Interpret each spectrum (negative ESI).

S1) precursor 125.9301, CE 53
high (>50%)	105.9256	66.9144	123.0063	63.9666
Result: Likely inorganic or metal-containing ion. Confidence 0.65. The spectrum may be mixed. tR 1904 s.

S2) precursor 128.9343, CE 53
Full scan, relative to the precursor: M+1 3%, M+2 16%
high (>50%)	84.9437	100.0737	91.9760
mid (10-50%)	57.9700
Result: Likely inorganic or metal-containing ion. Confidence 0.65. tR 1914 s.

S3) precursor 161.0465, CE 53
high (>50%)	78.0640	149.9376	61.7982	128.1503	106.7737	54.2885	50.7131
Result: Tentative composition C7H5N4O-. This scan alone may not settle the call. Some main peaks are unassigned, so the spectrum may be mixed. The spectrum may be mixed. tR 1925 s.

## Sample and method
Organism: Rattus norvegicus
Instrument: Thermo Q Exactive Orbitrap
Preparation in this study: Serum (100 µL) extracted with cold methanol/acetone/acetonitrile (1:1:1), dried, reconstituted in methanol/acetonitrile; ZIC-HILIC LC-HRMS on Q Exactive Orbitrap, data-dependent MS2, Compound Discoverer.
Treatment: fluoxetine
Material: serum
Health: control (group housed)
Time: 3 weeks treatment
Dose: 15 mg/kg/day
Title: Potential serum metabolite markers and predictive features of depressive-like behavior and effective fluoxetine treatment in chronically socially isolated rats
